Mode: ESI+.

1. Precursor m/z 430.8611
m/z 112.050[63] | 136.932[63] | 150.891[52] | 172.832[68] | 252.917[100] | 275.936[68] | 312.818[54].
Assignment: Likely inorganic or metal-containing ion. The spectrum may be mixed. RT = 13.4 min Energy setting: 50.

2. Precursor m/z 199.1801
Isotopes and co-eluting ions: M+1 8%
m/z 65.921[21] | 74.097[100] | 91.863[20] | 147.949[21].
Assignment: C11H23N2O+; most likely C11H22N2O as [M+H]+. No structure assigned. RT = 13.4 min Energy setting: 50.
Peaks:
  74.097 = C4H12N+

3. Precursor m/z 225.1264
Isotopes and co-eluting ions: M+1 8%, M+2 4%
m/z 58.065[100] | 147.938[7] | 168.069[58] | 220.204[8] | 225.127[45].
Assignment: C8H21N2O3S+; most likely C8H20N2O3S as [M+H]+. No structure assigned. RT = 13.4 min Energy setting: 50.
Peaks:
  58.065 = C3H8N+
  168.069 = C5H14NO3S+ (C3H7N lost)
  225.127 = precursor

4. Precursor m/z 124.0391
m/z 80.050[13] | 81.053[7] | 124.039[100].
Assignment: C6H6NO2+; most likely C6H5NO2 as [M+H]+. No structure assigned. This scan alone may not settle the call. The spectrum may be mixed. RT = 13.4 min Energy setting: 50.
Ranked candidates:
  nicotinic acid, O=C(O)c1cccnc1 as [M+H]+: 0.43
  Isonicotinic acid, O=C(O)c1ccncc1 as [M+H]+: 0.09
  pyridin-1-ium-1-carboxylic acid, O=C(O)[n+]1ccccc1 as [M]+: 0.05
  other: 0.43
Peaks:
  80.050 = C5H6N+ (CO2 lost)
  124.039 = precursor

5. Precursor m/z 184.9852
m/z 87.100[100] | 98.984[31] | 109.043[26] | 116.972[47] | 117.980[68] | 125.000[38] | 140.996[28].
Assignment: Likely inorganic or metal-containing ion. This scan alone may not settle the call. The spectrum may be mixed. RT = 13.4 min Energy setting: 50.

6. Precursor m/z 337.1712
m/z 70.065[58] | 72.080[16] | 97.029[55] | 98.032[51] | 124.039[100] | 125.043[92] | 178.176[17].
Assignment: C12H25N4O7+; most likely C12H24N4O7 as [M+H]+. No structure assigned. This scan alone may not settle the call. The spectrum may be mixed. RT = 13.4 min Energy setting: 50.
Peaks:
  70.065 = C4H8N+
  72.080 = C4H10N+
  97.029 = C5H5O2+
  124.039 = C6H6NO2+

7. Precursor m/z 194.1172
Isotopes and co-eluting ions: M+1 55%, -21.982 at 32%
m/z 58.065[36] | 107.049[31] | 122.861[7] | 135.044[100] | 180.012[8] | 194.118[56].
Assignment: Losses from the precursor: C3H9N to 135.044. Small ions: 107.049 C7H7O+, 58.065 C3H8N+. Formula: undetermined. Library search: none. RT = 13.4 min Energy setting: 50.

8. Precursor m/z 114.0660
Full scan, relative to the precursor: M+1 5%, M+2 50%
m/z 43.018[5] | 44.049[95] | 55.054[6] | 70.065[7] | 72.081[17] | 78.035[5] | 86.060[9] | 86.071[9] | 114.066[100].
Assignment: Likely Creatinine, CN1CC(=O)NC1=N (C4H7N3O, [M+H]+). RT = 13.4 min Energy setting: 50.
Ranked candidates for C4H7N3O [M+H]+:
  Creatinine, CN1CC(=O)NC1=N: 0.87
  other: 0.13
Peaks:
  43.018 = C2H3O+ (C2H5N3 lost)
  44.049 = C2H6N+ (C2H2N2O lost)
  86.071 = C3H8N3+ (CO lost)
  114.066 = precursor

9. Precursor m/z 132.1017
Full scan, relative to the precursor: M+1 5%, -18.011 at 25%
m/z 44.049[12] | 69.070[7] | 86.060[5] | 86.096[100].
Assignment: Likely Leucine, CC(C)CC(N)C(=O)O or a close isomer (C6H13NO2, [M+H]+). RT = 13.4 min Energy setting: 50.
Ranked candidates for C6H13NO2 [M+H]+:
  Leucine, CC(C)CC(N)C(=O)O: 0.83
  other: 0.17
Peaks:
  44.049 = C2H6N+ (C4H8O2 lost)
  69.070 = C5H9+ (CH5NO2 lost)
  86.060 = C4H8NO+ (C2H6O lost)
  86.096 = C5H12N+ (CH2O2 lost)

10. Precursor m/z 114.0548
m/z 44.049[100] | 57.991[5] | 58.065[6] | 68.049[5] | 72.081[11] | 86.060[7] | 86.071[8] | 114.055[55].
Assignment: C5H8NO2+; most likely C5H7NO2 as [M+H]+. No structure assigned. The spectrum may be mixed. RT = 13.4 min Energy setting: 50.
Ranked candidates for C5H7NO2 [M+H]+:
  Propargylglycine, C#CCC(N)C(=O)O: 0.12
  2,5-Dihydro-1H-pyrrole-2-carboxylic acid, O=C(O)C1C=CCN1: 0.12
  Acetic acid, 2-(prop-2-ynylamino)-, C#CCNCC(=O)O: 0.08
  other: 0.68
Peaks:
  44.049 = C2H6N+ (C3H2O2 lost)
  58.065 = C3H8N+ (C2O2 lost)
  68.049 = C4H6N+ (CH2O2 lost)
  86.060 = C4H8NO+ (CO lost)
  114.055 = precursor

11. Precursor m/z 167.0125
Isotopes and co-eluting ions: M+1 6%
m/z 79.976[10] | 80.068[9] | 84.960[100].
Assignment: Likely inorganic or metal-containing ion. This scan alone may not settle the call. RT = 13.4 min Energy setting: 50.

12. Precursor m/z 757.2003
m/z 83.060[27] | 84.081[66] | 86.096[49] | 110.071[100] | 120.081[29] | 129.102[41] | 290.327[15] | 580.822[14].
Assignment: Small ions: 129.102 C6H13N2O+, 120.081 C8H10N+, 110.071 C5H8N3+, 86.096 C5H12N+, 84.081 C5H10N+, 83.060 C4H7N2+. Commonly read as 120.081 (phenylalanine immonium), 110.071 (histidine immonium), 86.096 (leucine or isoleucine immonium), though other structures fit. Formula: undetermined. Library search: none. The spectrum may be mixed. RT = 13.4 min Energy setting: 50.

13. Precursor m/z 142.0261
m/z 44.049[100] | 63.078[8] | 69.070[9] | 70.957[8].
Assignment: [M+H]+ of C2H8NO4P; best candidate, uncertain: Ethanolamine phosphate, NCCOP(=O)(O)O. RT = 13.4 min Energy setting: 50.
Ranked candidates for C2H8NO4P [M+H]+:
  Ethanolamine phosphate, NCCOP(=O)(O)O: 0.63
  other: 0.37
Peaks:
  44.049 = C2H6N+ (H3PO4 lost)

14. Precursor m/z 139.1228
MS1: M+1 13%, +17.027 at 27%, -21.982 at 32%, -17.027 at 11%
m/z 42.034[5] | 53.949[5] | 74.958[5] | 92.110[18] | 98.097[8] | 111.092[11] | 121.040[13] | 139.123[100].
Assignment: The ion is C8H15N2+. RT = 13.4 min Energy setting: 50.

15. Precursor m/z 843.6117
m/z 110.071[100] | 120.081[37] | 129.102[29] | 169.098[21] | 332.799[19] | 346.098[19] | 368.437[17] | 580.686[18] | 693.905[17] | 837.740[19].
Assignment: Small ions: 129.102 C6H13N2O+, 120.081 C8H10N+, 110.071 C5H8N3+. Commonly read as 120.081 (phenylalanine immonium), 110.071 (histidine immonium), though other structures fit. Formula: undetermined. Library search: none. The spectrum may be mixed. RT = 13.4 min Energy setting: 50.

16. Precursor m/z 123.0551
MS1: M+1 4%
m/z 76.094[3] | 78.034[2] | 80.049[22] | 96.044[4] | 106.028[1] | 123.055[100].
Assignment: Likely Nicotinamide, NC(=O)c1cccnc1 (C6H6N2O, [M+H]+). RT = 13.4 min Energy setting: 50.
Ranked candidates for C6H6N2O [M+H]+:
  Nicotinamide, NC(=O)c1cccnc1: 0.71
  other: 0.29
Peaks:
  78.034 = C5H4N+ (CH3NO lost)
  80.049 = C5H6N+ (HNCO lost)
  96.044 = C5H6NO+ (HCN lost)
  106.028 = C6H4NO+ (NH3 lost)
  123.055 = precursor

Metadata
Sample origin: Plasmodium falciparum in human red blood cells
MS platform: Thermo Orbitrap Exploris 240
Strain: PfD7-GFP
Time: 8 h
Material: red blood cells
Treatment: vehicle (DMSO)
Health: infected
Sample: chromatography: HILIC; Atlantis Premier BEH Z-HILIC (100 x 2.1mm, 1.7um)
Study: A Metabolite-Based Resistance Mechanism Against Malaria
